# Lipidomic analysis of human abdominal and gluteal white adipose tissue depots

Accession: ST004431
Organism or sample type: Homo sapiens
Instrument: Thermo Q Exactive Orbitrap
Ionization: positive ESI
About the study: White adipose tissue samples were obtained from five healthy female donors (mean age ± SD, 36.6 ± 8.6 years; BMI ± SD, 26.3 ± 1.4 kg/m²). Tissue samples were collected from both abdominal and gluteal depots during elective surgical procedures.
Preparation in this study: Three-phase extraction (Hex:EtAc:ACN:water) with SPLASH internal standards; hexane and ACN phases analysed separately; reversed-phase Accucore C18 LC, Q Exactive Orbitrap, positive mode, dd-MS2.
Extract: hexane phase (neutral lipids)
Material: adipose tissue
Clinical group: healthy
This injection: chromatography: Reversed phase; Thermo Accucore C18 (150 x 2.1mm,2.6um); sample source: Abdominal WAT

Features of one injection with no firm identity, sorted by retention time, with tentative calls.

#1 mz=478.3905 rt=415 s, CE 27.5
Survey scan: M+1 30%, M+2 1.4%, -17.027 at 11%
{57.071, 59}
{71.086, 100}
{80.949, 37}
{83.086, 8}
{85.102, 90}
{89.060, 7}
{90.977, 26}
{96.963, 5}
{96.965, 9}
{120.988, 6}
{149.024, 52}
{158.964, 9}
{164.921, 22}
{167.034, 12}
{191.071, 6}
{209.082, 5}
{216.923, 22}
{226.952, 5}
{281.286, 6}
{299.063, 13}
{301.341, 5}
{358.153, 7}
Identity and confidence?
Tentative composition C29H52NO4+.
Candidates for C29H48O4 [M+NH4]+, with the chance of each: 1-O-decyl 2-O-undecyl benzene-1,2-dicarboxylate, CCCCCCCCCCCOC(=O)c1ccccc1C(=O)OCCCCCCCCCC 12% | 2-O-octadecyl 1-O-propyl benzene-1,2-dicarboxylate, CCCCCCCCCCCCCCCCCCOC(=O)c1ccccc1C(=O)OCCC 3% | something else 85%
Annotated peaks: 57.071 = C4H9+ | 71.086 = C5H11+ | 83.086 = C6H11+ | 85.102 = C6H13+ | 149.024 = C8H5O3+ | 167.034 = C8H7O4+ | 191.071 = C11H11O3+ | 209.082 = C11H13O4+ | 281.286 = C19H37O+

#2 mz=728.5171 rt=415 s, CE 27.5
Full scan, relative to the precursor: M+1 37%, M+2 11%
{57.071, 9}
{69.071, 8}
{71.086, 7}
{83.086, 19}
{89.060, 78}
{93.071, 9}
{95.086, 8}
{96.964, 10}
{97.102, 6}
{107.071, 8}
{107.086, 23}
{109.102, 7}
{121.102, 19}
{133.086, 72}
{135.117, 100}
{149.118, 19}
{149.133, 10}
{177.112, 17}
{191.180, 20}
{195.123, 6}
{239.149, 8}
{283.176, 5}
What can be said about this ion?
Tentative composition C36H74NO13+. This spectrum alone may not be enough to confirm it.
Candidates for C36H70O13 [M+NH4]+, with the chance of each: CCCCCCCCCC(=O)OCCOCCOCCOCCOCCOCCOCCOCCOCCOCCOC(=O)CCCCC 12% | CCCCC(CC)C(=O)OCCOCCOCCOCCOCCOCCOCCOCCOCCOCCOC(=O)C(CC)CCCC 8% | CCCCCCCC(=O)OCCOCCOCCOCCOCCOCCOCCOCCOCCOCCOC(=O)C(CC)CCCC 4% | something else 76%
Annotated peaks: 57.071 = C4H9+ | 69.071 = C5H9+ | 71.086 = C5H11+ | 83.086 = C6H11+ | 89.060 = C4H9O2+ | 93.071 = C7H9+ | 95.086 = C7H11+ | 97.102 = C7H13+ | 107.071 = C4H11O3+ | 107.086 = C8H11+ | 109.102 = C8H13+ | 133.086 = C6H13O3+ | 177.112 = C8H17O4+ | 191.180 = C14H23+ | 195.123 = C8H19O5+ | 239.149 = C10H23O6+ | 283.176 = C12H27O7+

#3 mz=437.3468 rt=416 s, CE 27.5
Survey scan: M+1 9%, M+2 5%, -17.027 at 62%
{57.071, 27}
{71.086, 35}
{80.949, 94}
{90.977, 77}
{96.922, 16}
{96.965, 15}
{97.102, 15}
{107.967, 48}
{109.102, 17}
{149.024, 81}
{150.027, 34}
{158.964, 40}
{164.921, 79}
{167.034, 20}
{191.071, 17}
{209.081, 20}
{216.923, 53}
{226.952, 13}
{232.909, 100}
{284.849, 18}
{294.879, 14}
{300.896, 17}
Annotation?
The ion is C26H46NO4+. What was isolated is the M+1 isotope of that ion.

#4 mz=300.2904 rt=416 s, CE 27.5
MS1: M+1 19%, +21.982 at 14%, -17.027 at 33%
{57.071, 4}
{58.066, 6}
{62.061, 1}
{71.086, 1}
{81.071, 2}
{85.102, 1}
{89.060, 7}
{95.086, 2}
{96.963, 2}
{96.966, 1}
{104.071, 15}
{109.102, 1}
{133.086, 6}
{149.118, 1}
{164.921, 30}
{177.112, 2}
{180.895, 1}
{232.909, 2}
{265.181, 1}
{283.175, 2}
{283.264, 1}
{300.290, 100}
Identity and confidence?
The ion is C18H38NO2+.

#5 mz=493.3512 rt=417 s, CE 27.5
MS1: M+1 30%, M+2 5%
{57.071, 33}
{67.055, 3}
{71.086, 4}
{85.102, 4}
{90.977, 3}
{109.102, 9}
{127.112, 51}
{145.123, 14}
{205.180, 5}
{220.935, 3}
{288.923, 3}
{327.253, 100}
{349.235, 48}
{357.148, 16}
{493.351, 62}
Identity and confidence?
Tentative composition C27H50NaO6+.
Annotated peaks: 57.071 = C4H9+ | 109.102 = C8H13+ | 127.112 = C8H15O+ | 145.123 = C8H17O2+ | 205.180 = C11H25O3+ | 327.253 = C19H35O4+ | 349.235 = C19H34NaO4+ | 493.351 = C27H50NaO6+ (precursor)

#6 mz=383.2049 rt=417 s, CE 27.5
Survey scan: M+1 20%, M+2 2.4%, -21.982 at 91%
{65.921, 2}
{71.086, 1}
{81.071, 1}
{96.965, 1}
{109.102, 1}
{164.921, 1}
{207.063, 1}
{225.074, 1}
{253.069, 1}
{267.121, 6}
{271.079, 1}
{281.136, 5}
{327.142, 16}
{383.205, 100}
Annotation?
Likely Tributyl citrate, CCCCOC(=O)CC(O)(CC(=O)OCCCC)C(=O)OCCCC (C18H32O7, [M+Na]+). Class: Carboxylic acids and derivatives.
Candidates for C18H32O7 [M+Na]+, with the chance of each: Tributyl citrate, CCCCOC(=O)CC(O)(CC(=O)OCCCC)C(=O)OCCCC 88% | tris(2-methylpropyl) 2-hydroxypropane-1,2,3-tricarboxylate, CC(C)COC(=O)CC(O)(CC(=O)OCC(C)C)C(=O)OCC(C)C 6% | something else 6%
Annotated peaks: 71.086 = C5H11+ | 81.071 = C6H9+ | 109.102 = C8H13+ | 207.063 = C9H12NaO4+ | 225.074 = C9H14NaO5+ | 267.121 = C12H20NaO5+ | 281.136 = C13H22NaO5+ | 327.142 = C14H24NaO7+ loss of C4H8 | 383.205 = C18H32NaO7+ (precursor)

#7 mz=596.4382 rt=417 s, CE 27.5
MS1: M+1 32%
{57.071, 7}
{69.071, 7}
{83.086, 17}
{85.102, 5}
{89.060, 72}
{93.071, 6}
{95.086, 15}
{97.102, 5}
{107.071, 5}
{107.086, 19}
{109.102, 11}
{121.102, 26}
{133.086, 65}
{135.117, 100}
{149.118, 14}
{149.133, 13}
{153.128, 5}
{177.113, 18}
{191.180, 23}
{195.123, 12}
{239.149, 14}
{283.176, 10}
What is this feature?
Tentative composition C30H62NO10+.
Annotated peaks: 57.071 = C4H9+ | 69.071 = C5H9+ | 83.086 = C6H11+ | 85.102 = C6H13+ | 89.060 = C4H9O2+ | 93.071 = C7H9+ | 95.086 = C7H11+ | 97.102 = C7H13+ | 107.071 = C4H11O3+ | 107.086 = C8H11+ | 109.102 = C8H13+ | 133.086 = C6H13O3+ | 153.128 = C10H17O+ | 177.113 = C8H17O4+ | 191.180 = C14H23+ | 195.123 = C8H19O5+ | 239.149 = C10H23O6+ | 283.176 = C12H27O7+

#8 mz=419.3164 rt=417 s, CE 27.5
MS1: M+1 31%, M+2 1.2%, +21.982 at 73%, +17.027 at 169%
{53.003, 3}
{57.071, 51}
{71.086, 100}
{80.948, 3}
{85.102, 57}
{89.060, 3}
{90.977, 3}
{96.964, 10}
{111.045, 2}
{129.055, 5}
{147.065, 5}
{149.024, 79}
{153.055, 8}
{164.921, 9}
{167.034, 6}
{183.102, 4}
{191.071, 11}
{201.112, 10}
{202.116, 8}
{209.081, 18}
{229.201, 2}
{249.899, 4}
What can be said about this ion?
Ranked ion formulas (unconfirmed): C26H43O4+ 0.84. If right, neutral C26H42O4, [M+H]+. Assuming C26H43O4+: fragment formulas: 209.081 C11H13O4+, 201.112 C10H17O4+, 191.071 C11H11O3+, 183.102 C10H15O3+, 167.034 C8H7O4+, 153.055 C8H9O3+, 149.024 C8H5O3+, 147.065 C6H11O4+, 129.055 C6H9O3+, 85.102 C6H13+, 71.086 C5H11+, 57.071 C4H9+.

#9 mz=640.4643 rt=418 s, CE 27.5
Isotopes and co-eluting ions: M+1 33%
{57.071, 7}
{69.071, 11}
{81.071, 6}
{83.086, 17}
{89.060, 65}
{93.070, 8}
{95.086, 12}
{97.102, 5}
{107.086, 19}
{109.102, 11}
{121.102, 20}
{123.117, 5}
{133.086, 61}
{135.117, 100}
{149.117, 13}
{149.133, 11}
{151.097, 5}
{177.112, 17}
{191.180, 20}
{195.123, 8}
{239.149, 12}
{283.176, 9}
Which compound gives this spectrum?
Tentative composition C32H66NO11+. This spectrum alone may not be enough to confirm it.
Annotated peaks: 57.071 = C4H9+ | 69.071 = C5H9+ | 81.071 = C6H9+ | 83.086 = C6H11+ | 89.060 = C4H9O2+ | 93.070 = C7H9+ | 95.086 = C7H11+ | 97.102 = C7H13+ | 107.086 = C8H11+ | 109.102 = C8H13+ | 133.086 = C6H13O3+ | 151.097 = C6H15O4+ | 177.112 = C8H17O4+ | 191.180 = C14H23+ | 195.123 = C8H19O5+ | 239.149 = C10H23O6+ | 283.176 = C12H27O7+

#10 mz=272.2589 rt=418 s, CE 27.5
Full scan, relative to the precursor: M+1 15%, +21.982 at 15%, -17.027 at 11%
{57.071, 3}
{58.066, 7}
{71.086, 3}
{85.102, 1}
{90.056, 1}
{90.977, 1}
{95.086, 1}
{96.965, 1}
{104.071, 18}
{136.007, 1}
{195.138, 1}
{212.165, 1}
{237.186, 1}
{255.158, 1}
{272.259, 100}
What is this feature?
Likely 2-(Dodecyldimethylammonio)acetate, CCCCCCCCCCCC[N+](C)(C)CC(=O)[O-] or a close isomer (C16H33NO2, [M+H]+).
Candidates for C16H33NO2 [M+H]+, with the chance of each: 2-(Dodecyldimethylammonio)acetate, CCCCCCCCCCCC[N+](C)(C)CC(=O)[O-] 70% | something else 30%
Annotated peaks: 57.071 = C4H9+ | 58.066 = C3H8N+ | 71.086 = C5H11+ | 85.102 = C6H13+ | 90.056 = C3H8NO2+ | 95.086 = C7H11+ | 104.071 = C4H10NO2+ | 272.259 = C16H34NO2+ (precursor)

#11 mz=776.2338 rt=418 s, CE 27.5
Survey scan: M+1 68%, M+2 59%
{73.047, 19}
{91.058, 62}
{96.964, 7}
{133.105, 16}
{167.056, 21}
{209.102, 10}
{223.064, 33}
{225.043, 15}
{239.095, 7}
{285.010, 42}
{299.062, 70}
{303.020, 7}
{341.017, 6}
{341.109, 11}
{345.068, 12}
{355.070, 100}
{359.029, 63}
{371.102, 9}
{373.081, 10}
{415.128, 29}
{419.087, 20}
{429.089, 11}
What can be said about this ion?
Likely siloxane background ion.

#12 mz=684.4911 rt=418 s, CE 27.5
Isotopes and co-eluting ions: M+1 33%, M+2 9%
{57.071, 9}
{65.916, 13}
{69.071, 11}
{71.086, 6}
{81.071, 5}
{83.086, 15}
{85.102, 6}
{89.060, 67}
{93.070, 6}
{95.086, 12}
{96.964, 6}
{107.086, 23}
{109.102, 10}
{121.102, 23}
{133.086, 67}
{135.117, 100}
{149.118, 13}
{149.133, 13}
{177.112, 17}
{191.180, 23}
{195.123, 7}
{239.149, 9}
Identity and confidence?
Tentative composition C34H70NO12+.
Candidates for C34H66O12 [M+NH4]+, with the chance of each: CC(C)CC(C)(C#CC(C)(CC(C)C)OCCOCCOCCOCCOCCO)OCCOCCOCCOCCOCCO 35% | something else 65%
Annotated peaks: 57.071 = C4H9+ | 69.071 = C5H9+ | 71.086 = C5H11+ | 81.071 = C6H9+ | 83.086 = C6H11+ | 85.102 = C6H13+ | 89.060 = C4H9O2+ | 93.070 = C7H9+ | 95.086 = C7H11+ | 107.086 = C8H11+ | 109.102 = C8H13+ | 133.086 = C6H13O3+ | 177.112 = C8H17O4+ | 191.180 = C14H23+ | 195.123 = C8H19O5+ | 239.149 = C10H23O6+

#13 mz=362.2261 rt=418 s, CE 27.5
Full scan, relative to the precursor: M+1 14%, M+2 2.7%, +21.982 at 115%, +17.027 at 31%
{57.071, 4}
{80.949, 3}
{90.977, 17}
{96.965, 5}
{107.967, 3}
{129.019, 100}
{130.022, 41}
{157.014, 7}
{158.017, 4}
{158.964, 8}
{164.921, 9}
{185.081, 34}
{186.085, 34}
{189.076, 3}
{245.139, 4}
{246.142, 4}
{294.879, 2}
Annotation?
Likely Tributyl citrate, CCCCOC(=O)CC(O)(CC(=O)OCCCC)C(=O)OCCCC (C18H32O7, [M+H]+). What was isolated is the M+1 isotope of that ion.

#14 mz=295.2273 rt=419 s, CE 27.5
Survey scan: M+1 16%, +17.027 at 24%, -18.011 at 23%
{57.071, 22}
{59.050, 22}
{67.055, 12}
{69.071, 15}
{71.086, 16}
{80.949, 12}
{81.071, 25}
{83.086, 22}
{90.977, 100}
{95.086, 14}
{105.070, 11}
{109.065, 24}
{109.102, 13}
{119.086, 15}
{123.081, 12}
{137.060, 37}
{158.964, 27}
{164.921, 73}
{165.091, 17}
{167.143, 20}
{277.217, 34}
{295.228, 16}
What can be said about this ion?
The ion is C18H31O3+.
Annotated peaks: 57.071 = C4H9+ | 59.050 = C3H7O+ | 67.055 = C5H7+ | 69.071 = C5H9+ | 71.086 = C5H11+ | 81.071 = C6H9+ | 83.086 = C6H11+ | 95.086 = C7H11+ | 105.070 = C8H9+ | 109.065 = C7H9O+ | 109.102 = C8H13+ | 119.086 = C9H11+ | 123.081 = C8H11O+ | 137.060 = C8H9O2+ | 165.091 = C10H13O2+ | 167.143 = C11H19O+ | 277.217 = C18H29O2+ loss of H2O | 295.228 = C18H31O3+ (precursor)

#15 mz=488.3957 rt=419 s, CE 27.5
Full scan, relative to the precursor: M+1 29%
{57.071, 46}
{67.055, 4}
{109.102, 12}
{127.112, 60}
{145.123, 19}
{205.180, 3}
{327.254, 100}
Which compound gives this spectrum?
Tentative composition C27H54NO6+.
Annotated peaks: 57.071 = C4H9+ | 109.102 = C8H13+ | 127.112 = C8H15O+ | 145.123 = C8H17O2+ | 327.254 = C19H35O4+

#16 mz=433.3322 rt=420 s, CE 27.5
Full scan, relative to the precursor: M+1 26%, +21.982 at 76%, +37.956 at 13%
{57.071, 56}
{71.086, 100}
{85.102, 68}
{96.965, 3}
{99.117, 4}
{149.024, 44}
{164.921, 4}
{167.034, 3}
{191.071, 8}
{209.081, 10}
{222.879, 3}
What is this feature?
Likely formula C27H44O4 ([M+H]+, ion C27H45O4+).
Candidates for C27H44O4 [M+H]+, with the chance of each: CC(C)CCCCCCCOC(=O)c1ccccc1C(=O)OCCCCCCC(C)C 14% | 2-O-decyl 1-O-nonyl benzene-1,2-dicarboxylate, CCCCCCCCCCOC(=O)c1ccccc1C(=O)OCCCCCCCCC 9% | something else 77%
Annotated peaks: 57.071 = C4H9+ | 71.086 = C5H11+ | 85.102 = C6H13+ | 99.117 = C7H15+ | 149.024 = C8H5O3+ | 191.071 = C11H11O3+ | 209.081 = C11H13O4+

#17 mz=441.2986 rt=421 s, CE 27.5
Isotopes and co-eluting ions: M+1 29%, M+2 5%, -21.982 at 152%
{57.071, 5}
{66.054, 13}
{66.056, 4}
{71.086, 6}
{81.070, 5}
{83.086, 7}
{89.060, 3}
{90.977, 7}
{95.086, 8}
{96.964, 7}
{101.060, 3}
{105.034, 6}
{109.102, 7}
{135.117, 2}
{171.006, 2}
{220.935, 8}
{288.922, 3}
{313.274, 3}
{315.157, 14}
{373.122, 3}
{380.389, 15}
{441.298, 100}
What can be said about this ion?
The ion is C26H42NaO4+.

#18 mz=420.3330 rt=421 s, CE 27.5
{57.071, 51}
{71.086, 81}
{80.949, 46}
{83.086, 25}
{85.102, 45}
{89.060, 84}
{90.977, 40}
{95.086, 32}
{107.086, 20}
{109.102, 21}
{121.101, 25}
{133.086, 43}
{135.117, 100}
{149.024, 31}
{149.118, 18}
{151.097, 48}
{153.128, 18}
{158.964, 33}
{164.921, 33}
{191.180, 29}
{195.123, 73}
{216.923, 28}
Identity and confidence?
Tentative composition C22H46NO6+. The spectrum may be mixed.
Annotated peaks: 57.071 = C4H9+ | 71.086 = C5H11+ | 83.086 = C6H11+ | 85.102 = C6H13+ | 95.086 = C7H11+ | 107.086 = C8H11+ | 109.102 = C8H13+ | 151.097 = C6H15O4+ | 153.128 = C10H17O+ | 191.180 = C14H23+ | 195.123 = C8H19O5+

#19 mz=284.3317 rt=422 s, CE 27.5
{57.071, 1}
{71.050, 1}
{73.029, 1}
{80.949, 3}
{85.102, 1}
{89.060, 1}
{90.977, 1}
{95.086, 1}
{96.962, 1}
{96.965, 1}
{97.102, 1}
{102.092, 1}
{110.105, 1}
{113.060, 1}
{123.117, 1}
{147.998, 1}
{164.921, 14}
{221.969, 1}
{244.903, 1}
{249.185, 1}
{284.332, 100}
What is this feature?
Fragments with one fitting formula: 57.071 C4H9+. The spectrum may be mixed.

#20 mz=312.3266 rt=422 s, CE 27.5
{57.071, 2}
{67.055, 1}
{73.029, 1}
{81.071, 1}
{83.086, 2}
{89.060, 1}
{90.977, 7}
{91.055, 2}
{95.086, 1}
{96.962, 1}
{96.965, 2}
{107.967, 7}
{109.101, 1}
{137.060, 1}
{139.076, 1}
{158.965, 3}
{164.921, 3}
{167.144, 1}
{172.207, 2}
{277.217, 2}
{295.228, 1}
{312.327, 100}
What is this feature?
Tentative composition C20H42NO+. This spectrum alone may not be enough to confirm it. The spectrum may be mixed.

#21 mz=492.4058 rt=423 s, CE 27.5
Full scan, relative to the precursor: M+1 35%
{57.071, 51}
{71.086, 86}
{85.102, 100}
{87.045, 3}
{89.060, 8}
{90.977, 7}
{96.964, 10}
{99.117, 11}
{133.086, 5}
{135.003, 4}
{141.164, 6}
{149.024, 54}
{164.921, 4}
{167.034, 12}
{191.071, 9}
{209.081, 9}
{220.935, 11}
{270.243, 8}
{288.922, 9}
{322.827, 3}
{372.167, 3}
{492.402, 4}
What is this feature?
Likely formula C30H50O4 ([M+NH4]+, ion C30H54NO4+).
Annotated peaks: 57.071 = C4H9+ | 71.086 = C5H11+ | 85.102 = C6H13+ | 99.117 = C7H15+ | 141.164 = C10H21+ | 149.024 = C8H5O3+ | 167.034 = C8H7O4+ | 191.071 = C11H11O3+ | 209.081 = C11H13O4+ | 492.402 = C30H54NO4+ (precursor)

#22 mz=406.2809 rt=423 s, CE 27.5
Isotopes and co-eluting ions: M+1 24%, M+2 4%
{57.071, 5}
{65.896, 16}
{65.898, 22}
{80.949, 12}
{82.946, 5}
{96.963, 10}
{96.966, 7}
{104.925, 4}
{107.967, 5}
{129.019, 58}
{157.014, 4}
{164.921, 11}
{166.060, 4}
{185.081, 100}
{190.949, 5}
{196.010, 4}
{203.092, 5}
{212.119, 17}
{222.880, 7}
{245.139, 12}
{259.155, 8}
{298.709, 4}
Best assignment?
Likely formula C20H36O7 ([M+NH4]+, ion C20H40NO7+). This scan alone may not settle the call.
Candidates for C20H36O7 [M+NH4]+, with the chance of each: CCCCCCOC(=O)C(O)(CC(=O)OCCCC)CC(=O)OCCCC 16% | CCCCCCOC(=O)CC(O)(CC(=O)OCCCC)C(=O)OCCCC (in silico) 9% | something else 75%
Annotated peaks: 57.071 = C4H9+ | 129.019 = C5H5O4+ | 185.081 = C9H13O4+ | 203.092 = C9H15O5+ | 245.139 = C12H21O5+ | 259.155 = C13H23O5+
